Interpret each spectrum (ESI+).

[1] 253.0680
87.0435 -- 15 C4H7O2+ (C6H7NaO4 lost)
89.0594 -- 29 C4H9O2+ (C6H5NaO4 lost)
103.0385 -- 55 C4H7O3+ (C6H7NaO3 lost)
121.0849 -- 21
131.0694 -- 20 C6H11O3+ (C4H3NaO3 lost)
133.0851 -- 30 C6H13O3+ (C4HNaO3 lost)
207.0634 -- 13
235.0569 -- 20 C10H12NaO5+ (H2O lost)
235.1443 -- 12
253.0677 -- 999 C10H14NaO6+ (precursor)
Call: Ion C10H14NaO6+, likely [M+Na]+ of C10H14O6; structure open. Retention time: 2.3 min.

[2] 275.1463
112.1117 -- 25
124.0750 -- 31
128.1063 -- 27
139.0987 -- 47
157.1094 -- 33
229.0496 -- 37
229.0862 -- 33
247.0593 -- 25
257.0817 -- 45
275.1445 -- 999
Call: Ion formula C11H24NaO6+; adduct and structure open. Another ion of the same compound would help confirm this. Retention time: 3.0 min.

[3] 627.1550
212.1163 -- 119
303.0495 -- 999 C15H11O7+
315.0479 -- 395
327.0497 -- 183 C17H11O7+
345.0594 -- 907 C17H13O8+
369.0588 -- 650 C19H13O8+
411.0710 -- 142
429.0827 -- 152
447.0920 -- 158 C21H19O11+ (C6H12O6 lost)
465.1046 -- 221
Call: Ion C27H31O17+, likely [M+H]+ of C27H30O17; structure open. Retention time: 3.5 min.

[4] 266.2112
86.0596 -- 15 C4H8NO+ (C12H20O lost)
149.0953 -- 17 C10H13O+ (C6H15NO lost)
166.1222 -- 28 C10H16NO+ (C6H12O lost)
168.1379 -- 154 C10H18NO+ (C6H10O lost)
184.1324 -- 26 C10H18NO2+ (C6H10 lost)
248.0905 -- 17
248.1271 -- 30
248.1658 -- 19
248.1994 -- 27 C16H26NO+ (H2O lost)
266.2106 -- 999 C16H28NO2+ (precursor)
Call: Ion formula probably C16H28NO2+. Retention time: 3.8 min.

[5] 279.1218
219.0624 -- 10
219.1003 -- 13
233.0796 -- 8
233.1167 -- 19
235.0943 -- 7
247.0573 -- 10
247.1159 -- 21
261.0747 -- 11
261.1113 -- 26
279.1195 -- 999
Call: Precursor loses H2O to 261.1113, CH2O2 to 233.1167, C2H6O to 233.0796, C2H4O2 to 219.1003. Retention time: 3.9 min.

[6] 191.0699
131.0853 -- 19
145.1009 -- 38
149.0958 -- 27
155.0856 -- 19
163.0751 -- 83 C10H11O2+ (CO lost)
163.1116 -- 33
167.9769 -- 28
173.0595 -- 54 C11H9O2+ (H2O lost)
173.0957 -- 57
191.0710 -- 999 C11H11O3+ (precursor)
Call: Ion formula probably C11H11O3+. Retention time: 4.9 min.

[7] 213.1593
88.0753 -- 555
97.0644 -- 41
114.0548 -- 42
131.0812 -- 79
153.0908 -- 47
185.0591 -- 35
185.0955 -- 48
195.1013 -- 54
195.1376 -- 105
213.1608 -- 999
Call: Small ions: 153.0908 C9H13O2+, 131.0812 C5H11N2O2+, 114.0548 C5H8NO2+, 97.0644 C6H9O+, 88.0753 C4H10NO+. Formula candidates: C11H21N2O2+ 0.26. Retention time: 4.9 min.

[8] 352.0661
86.0596 -- 89 C4H8NO+
88.0753 -- 84
160.0392 -- 145 C9H6NO2+ (C6H8O7 lost)
161.0472 -- 116 C9H7NO2+•
176.0700 -- 149 C10H10NO2+ (C5H4O7 lost)
188.0344 -- 158 C10H6NO3+ (C5H8O6 lost)
204.0649 -- 89 C11H10NO3+ (C4H4O6 lost)
276.0497 -- 999 C13H10NO6+ (C2H4O3 lost)
288.0135 -- 132
320.0390 -- 310 C14H10NO8+ (CH4O lost)
Call: Ion C15H14NO9+, likely [M+H]+ of C15H13NO9; structure open. Retention time: 4.9 min.

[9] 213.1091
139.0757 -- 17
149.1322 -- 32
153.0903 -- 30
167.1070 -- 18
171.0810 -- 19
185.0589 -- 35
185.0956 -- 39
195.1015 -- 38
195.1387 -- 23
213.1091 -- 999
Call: No annotation. Retention time: 5.0 min.

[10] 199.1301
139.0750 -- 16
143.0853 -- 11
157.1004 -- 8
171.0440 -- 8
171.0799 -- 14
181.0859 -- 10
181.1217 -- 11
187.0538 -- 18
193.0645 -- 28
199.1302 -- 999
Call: Small ions: 139.0750 C8H11O2+. Retention time: 5.1 min.

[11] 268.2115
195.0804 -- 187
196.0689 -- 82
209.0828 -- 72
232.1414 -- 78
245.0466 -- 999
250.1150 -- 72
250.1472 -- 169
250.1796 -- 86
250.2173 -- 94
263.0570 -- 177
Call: Ion formula C12H30NO5+; adduct and structure open. Another ion of the same compound would help confirm this. Retention time: 5.1 min.

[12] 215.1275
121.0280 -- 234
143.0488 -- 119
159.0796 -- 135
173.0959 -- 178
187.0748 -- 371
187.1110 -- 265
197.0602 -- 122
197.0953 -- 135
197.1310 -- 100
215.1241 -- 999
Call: Ion formula probably C11H19O4+. Another ion of the same compound would help confirm this. Retention time: 5.2 min.

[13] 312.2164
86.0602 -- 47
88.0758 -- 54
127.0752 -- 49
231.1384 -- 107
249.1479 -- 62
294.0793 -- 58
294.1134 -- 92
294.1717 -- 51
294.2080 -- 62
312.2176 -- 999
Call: Ion formula probably C17H30NO4+. Retention time: 5.2 min.

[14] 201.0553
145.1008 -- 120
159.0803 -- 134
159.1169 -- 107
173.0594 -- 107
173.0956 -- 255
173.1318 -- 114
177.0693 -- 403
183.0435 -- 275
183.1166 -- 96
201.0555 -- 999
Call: Precursor loses CO to 173.0594. Retention time: 5.2 min.

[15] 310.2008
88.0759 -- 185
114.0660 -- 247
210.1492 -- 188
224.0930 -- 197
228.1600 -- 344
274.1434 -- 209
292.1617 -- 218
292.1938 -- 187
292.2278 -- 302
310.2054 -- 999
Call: Ion formula probably C17H28NO4+. Retention time: 5.3 min.

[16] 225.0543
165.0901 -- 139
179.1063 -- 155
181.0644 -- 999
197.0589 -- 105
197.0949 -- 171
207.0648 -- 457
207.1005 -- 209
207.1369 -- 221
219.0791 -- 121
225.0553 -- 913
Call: Ion formula probably C14H9O3+. Retention time: 5.4 min.

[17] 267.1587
151.0753 -- 112 C9H11O2+ (C6H12O2 lost)
195.0649 -- 198 C10H11O4+ (C5H12 lost)
207.1010 -- 177 C12H15O3+ (C3H8O lost)
207.1379 -- 142 C13H19O2+ (C2H4O2 lost)
221.1165 -- 203 C13H17O3+ (C2H6O lost)
231.1372 -- 152 C15H19O2+ (2 H2O lost)
239.0692 -- 147
249.1107 -- 307
249.1475 -- 408 C15H21O3+ (H2O lost)
267.1582 -- 999 C15H23O4+ (precursor)
Call: Ion C15H23O4+, likely [M+H]+ of C15H22O4; structure open. Retention time: 5.5 min.
Chance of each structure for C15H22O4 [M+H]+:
CC1=COC2OC3(C)CCC4C(C)CCC1C24OO3 (21%)
Deoxyartemisinin, CC1CCC2C(C)C(=O)OC3OC4(C)CCC1C32O4 (3%)
none of these (76%)

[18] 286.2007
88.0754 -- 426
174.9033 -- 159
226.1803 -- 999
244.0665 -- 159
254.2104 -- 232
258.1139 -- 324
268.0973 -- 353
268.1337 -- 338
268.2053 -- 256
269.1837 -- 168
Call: Ion formula probably C15H28NO4+. Retention time: 6.0 min.

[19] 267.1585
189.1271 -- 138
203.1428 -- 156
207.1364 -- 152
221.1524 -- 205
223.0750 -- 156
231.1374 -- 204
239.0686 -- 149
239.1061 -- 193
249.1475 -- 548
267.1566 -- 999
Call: Precursor loses H2O to 249.1475, 2 H2O to 231.1374, CH2O2 to 221.1524, CH2O2 + H2O to 203.1428. Formula candidates: C15H23O4+ 0.93. Under C15H23O4+: assigned ions: 249.1475 C15H21O3+, 231.1374 C15H19O2+, 221.1524 C14H21O2+, 203.1428 C14H19O+, 189.1271 C13H17O+. Retention time: 6.1 min.

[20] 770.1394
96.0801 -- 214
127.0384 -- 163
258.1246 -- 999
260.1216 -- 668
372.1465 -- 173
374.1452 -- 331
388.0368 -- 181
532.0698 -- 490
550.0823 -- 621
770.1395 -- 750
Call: Small ions: 127.0384 C6H7O3+, 96.0801 C6H10N+. Retention time: 6.2 min.

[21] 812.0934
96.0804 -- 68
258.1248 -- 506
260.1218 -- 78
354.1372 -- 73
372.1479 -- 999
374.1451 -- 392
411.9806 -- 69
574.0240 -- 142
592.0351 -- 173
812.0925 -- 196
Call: Small ions: 96.0804 C6H10N+. Retention time: 6.2 min.

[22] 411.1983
167.0677 -- 22 C7H12NaO3+
187.0943 -- 21 C7H16NaO4+
209.1144 -- 23 C10H18NaO3+
211.0933 -- 21 C9H16NaO4+
223.0936 -- 23 C10H16NaO4+ (C9H16O4 lost)
225.0723 -- 56 C9H14NaO5+ (C10H18O3 lost)
239.0885 -- 26 C10H16NaO5+ (C9H16O3 lost)
295.1148 -- 28 C13H20NaO6+ (C6H12O2 lost)
351.1401 -- 23 C16H24NaO7+ (C3H8O lost)
411.1973 -- 999 C19H32NaO8+ (precursor)
Call: Ion formula probably C19H32NaO8+. Retention time: 6.3 min.

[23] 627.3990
136.1117 -- 154 C9H14N+
162.1276 -- 64 C11H16N+
256.1689 -- 204 C17H22NO+
274.1795 -- 972 C17H24NO2+
292.2263 -- 128 C18H30NO2+
310.2370 -- 340 C18H32NO3+
336.2156 -- 104 C19H30NO4+
354.2265 -- 231 C19H32NO5+
583.4085 -- 606 C35H55N2O5+ (CO2 lost)
627.3989 -- 999 C36H55N2O7+ (precursor)
Call: Ion C36H55N2O7+, likely [M+H]+ of C36H54N2O7; structure open. Retention time: 6.7 min.

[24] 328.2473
123.0801 -- 89 C8H11O+
140.1066 -- 222 C8H14NO+ (C10H20O3 lost)
141.0906 -- 251 C8H13O2+ (C10H21NO2 lost)
158.1172 -- 999 C8H16NO2+ (C10H18O2 lost)
176.1277 -- 415 C8H18NO3+ (C10H16O lost)
285.0388 -- 125
300.0620 -- 431
311.2209 -- 143 C18H31O4+ (NH3 lost)
313.0332 -- 104
328.2477 -- 943 C18H34NO4+ (precursor)
Call: Tentatively CC(C)CC1NC(=O)CCCCCCCC(C)OC(=O)CC1O or a related isomer (C18H33NO4, [M+H]+). Retention time: 6.8 min.

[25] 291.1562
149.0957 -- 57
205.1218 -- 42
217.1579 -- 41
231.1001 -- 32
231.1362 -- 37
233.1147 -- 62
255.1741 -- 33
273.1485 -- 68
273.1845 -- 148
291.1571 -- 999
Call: Ion formula probably C15H24NaO4+. May be an in-source fragment. Retention time: 7.0 min.

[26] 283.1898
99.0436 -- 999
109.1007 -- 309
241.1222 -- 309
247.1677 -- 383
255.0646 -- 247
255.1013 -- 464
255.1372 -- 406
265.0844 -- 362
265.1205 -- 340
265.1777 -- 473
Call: Ion C16H27O4+, likely [M+H]+ of C16H26O4; structure open. Retention time: 7.2 min.

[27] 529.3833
58.0629 -- 31
58.0658 -- 86 C3H8N+
83.0851 -- 144 C6H11+
123.1165 -- 245 C9H15+
140.1430 -- 999 C9H18N+
231.1460 -- 42
342.2629 -- 664 C19H36NO4+ (C9H17NO3 lost)
482.3827 -- 738
484.3601 -- 53
529.3834 -- 822 C28H53N2O7+ (precursor)
Call: Ion formula probably C28H53N2O7+. Retention time: 7.5 min.

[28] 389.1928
207.0990 -- 19 C10H16NaO3+ (C10H14O3 lost)
327.1914 -- 18 C19H28NaO3+ (CH2O3 lost)
329.1706 -- 22 C18H26NaO4+ (C2H4O2 lost)
331.1201 -- 45
345.2015 -- 31
357.1673 -- 18 C19H26NaO5+ (CH4O lost)
371.1810 -- 52 C20H28NaO5+ (H2O lost)
371.2221 -- 27
383.9972 -- 17
389.1913 -- 999 C20H30NaO6+ (precursor)
Call: Ion formula probably C20H30NaO6+. Retention time: 7.6 min.

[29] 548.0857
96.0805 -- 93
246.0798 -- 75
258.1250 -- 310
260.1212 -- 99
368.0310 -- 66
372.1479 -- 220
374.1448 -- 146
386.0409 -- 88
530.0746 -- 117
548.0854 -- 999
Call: Precursor loses H2O to 530.0746. Small ions: 96.0805 C6H10N+. Retention time: 7.6 min.

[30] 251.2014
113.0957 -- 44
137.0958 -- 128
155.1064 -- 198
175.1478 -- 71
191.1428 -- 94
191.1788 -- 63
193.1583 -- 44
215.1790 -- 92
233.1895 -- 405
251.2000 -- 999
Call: Small ions: 155.1064 C9H15O2+, 137.0958 C9H13O+, 113.0957 C7H13O+. Retention time: 7.8 min.

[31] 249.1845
109.0645 -- 44 C7H9O+ (C9H16O lost)
123.0801 -- 213 C8H11O+ (C8H14O lost)
133.1009 -- 44 C10H13+ (C6H12O2 lost)
175.0573 -- 140
189.0736 -- 81
189.1269 -- 49 C13H17O+ (C3H8O lost)
189.1630 -- 49 C14H21+ (C2H4O2 lost)
231.1390 -- 72
231.1738 -- 277 C16H23O+ (H2O lost)
249.1839 -- 999 C16H25O2+ (precursor)
Call: Ion C16H25O2+, likely [M+H]+ of C16H24O2; structure open. Retention time: 8.0 min.
Chance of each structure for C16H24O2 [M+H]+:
CC1=C2CC3CC(CO)C(C)C2(CC1=O)C3(C)C (7%)
CCC12CCC3=C(C)C(=O)CCC3C1CCC2O (3%)
C=C1CC2(C)CC3C(C(C)(C)O)CC(C)(C2=O)C13 (3%)
none of these (87%)

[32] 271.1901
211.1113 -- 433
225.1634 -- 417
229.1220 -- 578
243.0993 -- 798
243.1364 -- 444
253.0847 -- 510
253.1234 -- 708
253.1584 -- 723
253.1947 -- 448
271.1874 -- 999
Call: Ion formula C15H27O4+; adduct and structure open. This scan alone may not settle the call. Retention time: 8.1 min.

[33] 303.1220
107.0487 -- 999 C7H7O+ (C10H12O4 lost)
155.0699 -- 62 C8H11O3+ (C9H8O2 lost)
191.0078 -- 32
197.0804 -- 678 C10H13O4+ (C7H6O lost)
243.1370 -- 36
243.1723 -- 31
257.1900 -- 44
267.1743 -- 48
285.1480 -- 72
285.1848 -- 88
Call: Tentatively 4,2',6'-Trihydroxy-4'-methoxy-3'-methyldihydrochalcone, COc1cc(O)c(C(=O)CCc2ccc(O)cc2)c(O)c1C or a related isomer (C17H18O5, [M+H]+). Retention time: 8.2 min.

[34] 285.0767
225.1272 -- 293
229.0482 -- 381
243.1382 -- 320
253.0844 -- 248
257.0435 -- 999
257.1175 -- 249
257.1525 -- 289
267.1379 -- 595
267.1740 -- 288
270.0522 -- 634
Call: No confident match or formula. Retention time: 8.2 min.

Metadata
Source given for the study: environmental samples
Acquired on: LTQ Orbitrap Elite
Material: sea spray aerosol on filter
Data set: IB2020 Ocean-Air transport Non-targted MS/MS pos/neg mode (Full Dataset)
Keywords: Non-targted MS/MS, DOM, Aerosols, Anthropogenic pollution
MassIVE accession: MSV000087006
